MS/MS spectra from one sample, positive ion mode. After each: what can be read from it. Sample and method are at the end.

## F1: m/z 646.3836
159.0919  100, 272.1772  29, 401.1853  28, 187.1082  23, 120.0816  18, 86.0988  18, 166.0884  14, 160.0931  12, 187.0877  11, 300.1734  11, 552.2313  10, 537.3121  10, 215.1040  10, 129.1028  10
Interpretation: Low-mass fragments fit 159.0919 C10H11N2+. tR 254 s.

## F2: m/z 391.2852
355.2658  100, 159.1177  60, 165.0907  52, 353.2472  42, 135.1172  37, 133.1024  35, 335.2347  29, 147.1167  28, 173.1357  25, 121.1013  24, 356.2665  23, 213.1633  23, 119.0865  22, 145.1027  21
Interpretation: Ion C24H39O4+, likely [M+H]+ of C24H38O4; structure open. (p = 0.77). tR 292 s.
Annotated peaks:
355.2658 C24H35O2+ loss of 2 H2O
159.1177 C12H15+
147.1167 C11H15+
145.1027 C11H13+
135.1172 C10H15+
133.1024 C10H13+
121.1013 C9H13+
119.0865 C9H11+
Candidates, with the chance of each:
CC(CCC(=O)O)C1CCC2C3CC(=O)C4CC(O)CCC4(C)C3CCC12C as [M+H]+ 16%
3beta,7beta-Dihydroxychol-5-en-24-oic Acid, CC(CCC(=O)O)C1CCC2C3C(O)C=C4CC(O)CCC4(C)C3CCC12C as [M+H]+ 6%
Muricholic acid, CC(CCC(=O)O)C1CCC2C3C(O)C(O)C4CC(O)CCC4(C)C3CCC12C as [M+H-H2O]+ 4%
12alpha-hydroxy-3-oxo-5beta-cholan-24-oate, CC(CCC(=O)O)C1CCC2C3CCC4CC(=O)CCC4(C)C3CC(O)C12C as [M+H]+ 4%
other 70%

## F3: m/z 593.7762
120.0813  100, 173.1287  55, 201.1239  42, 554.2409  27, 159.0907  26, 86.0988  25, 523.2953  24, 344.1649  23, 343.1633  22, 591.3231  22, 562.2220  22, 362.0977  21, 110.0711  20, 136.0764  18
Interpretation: Low-mass fragments fit 110.0711 C5H8N3+. tR 267 s.

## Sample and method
Species: Mus musculus
Instrument: impact
Study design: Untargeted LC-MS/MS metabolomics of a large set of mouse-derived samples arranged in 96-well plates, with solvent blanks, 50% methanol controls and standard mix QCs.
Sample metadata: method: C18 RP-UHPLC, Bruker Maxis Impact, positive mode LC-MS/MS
